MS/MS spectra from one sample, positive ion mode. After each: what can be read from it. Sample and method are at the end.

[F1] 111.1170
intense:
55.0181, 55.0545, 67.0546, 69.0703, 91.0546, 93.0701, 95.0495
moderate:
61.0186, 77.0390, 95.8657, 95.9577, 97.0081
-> Composition C8H15+; not identified further. Observed at 1.1 min. Collision energy 35.

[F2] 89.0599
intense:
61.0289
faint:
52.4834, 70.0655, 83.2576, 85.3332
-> Tentatively Ethyl acetate, CCOC(C)=O or a related isomer (C4H8O2, [M+H]+). (p = 0.51). Observed at 1.1 min. Collision energy 35.
Assigned peaks: 61.0289: C2H5O2+ loss of C2H4
Structure candidates for C4H8O2 [M+H]+, most likely first: Ethyl acetate, CCOC(C)=O (48%); something else (52%)

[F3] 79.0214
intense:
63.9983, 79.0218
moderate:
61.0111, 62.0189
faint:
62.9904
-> Likely Dimethyl sulfoxide, C[S+](C)[O-] or a close isomer (C2H6OS, [M+H]+). (p = 0.87). Observed at 1.1 min. Collision energy 35.
Assigned peaks: 79.0218: precursor; 61.0111: C2H5S+ loss of H2O
Structure candidates for C2H6OS [M+H]+, most likely first: Dimethyl sulfoxide, C[S+](C)[O-] (45%); something else (55%)

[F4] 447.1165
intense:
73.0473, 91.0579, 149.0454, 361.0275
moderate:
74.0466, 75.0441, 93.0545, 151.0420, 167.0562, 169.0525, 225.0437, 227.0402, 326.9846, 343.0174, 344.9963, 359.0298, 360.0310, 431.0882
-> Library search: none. No formula scored well. Small ions: 149.0454 C5H9O5+, 75.0441 C3H7O2+. Observed at 1.1 min. Collision energy 35.

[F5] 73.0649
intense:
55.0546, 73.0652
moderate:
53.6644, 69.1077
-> Likely formula C4H8O ([M+H]+, ion C4H9O+). A better scan would help confirm this. (p = 0.89). Observed at 1.1 min. Collision energy 35.
Assigned peaks: 73.0652: precursor; 55.0546: C4H7+ loss of H2O
Structure candidates for C4H8O [M+H]+, most likely first: 2-methylpropanal, CC(C)C=O (19%); Butanone, CCC(C)=O (8%); 3-Buten-1-ol, C=CCCO (7%); Cyclobutanol, OC1CCC1 (5%); Tetrahydrofuran, C1CCOC1 (3%); something else (58%)

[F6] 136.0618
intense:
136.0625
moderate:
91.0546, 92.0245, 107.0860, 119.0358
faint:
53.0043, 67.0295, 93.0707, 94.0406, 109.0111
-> Composition C5H6N5+; not identified further. Likely class: Imidazopyrimidines. A better scan would help confirm this. (p = 0.98). Observed at 1.1 min. Collision energy 35.
Assigned peaks: 136.0625: precursor; 119.0358: C5H3N4+ loss of NH3; 94.0406: C4H4N3+ loss of CH2N2; 92.0245: C4H2N3+ loss of CH4N2; 67.0295: C3H3N2+ loss of C2H3N3

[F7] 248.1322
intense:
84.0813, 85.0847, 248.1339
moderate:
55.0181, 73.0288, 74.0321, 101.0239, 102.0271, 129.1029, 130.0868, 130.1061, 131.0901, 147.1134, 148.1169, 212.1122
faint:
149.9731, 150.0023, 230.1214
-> [M+H]+ of C10H18N2O5; best candidate, uncertain: 6-amino-2-(3-carboxypropanoylamino)hexanoic acid, NCCCCC(NC(=O)CCC(=O)O)C(=O)O. Likely class: Carboxylic acids and derivatives. What was isolated is the M+1 isotope of that ion. (p = 0.65). Observed at 1.1 min. Collision energy 35.

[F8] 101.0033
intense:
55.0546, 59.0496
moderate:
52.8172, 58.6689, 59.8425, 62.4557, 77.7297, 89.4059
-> Composition C2H6NaOS+; not identified further. Another ion of the same compound would help confirm this. Some main peaks are unassigned, so the spectrum may be mixed. Observed at 1.1 min. Collision energy 35.

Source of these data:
Organism or sample type: Vibrio cholerae
Acquired on: Thermo Fusion Orbitrap
Study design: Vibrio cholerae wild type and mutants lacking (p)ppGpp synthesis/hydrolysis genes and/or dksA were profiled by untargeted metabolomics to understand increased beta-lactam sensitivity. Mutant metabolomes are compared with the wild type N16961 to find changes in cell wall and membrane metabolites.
Sample: genotype: wild type; material: bacterial cells; strain: N16961 background; method: rp pos; sample source: Bacterial origin
Study: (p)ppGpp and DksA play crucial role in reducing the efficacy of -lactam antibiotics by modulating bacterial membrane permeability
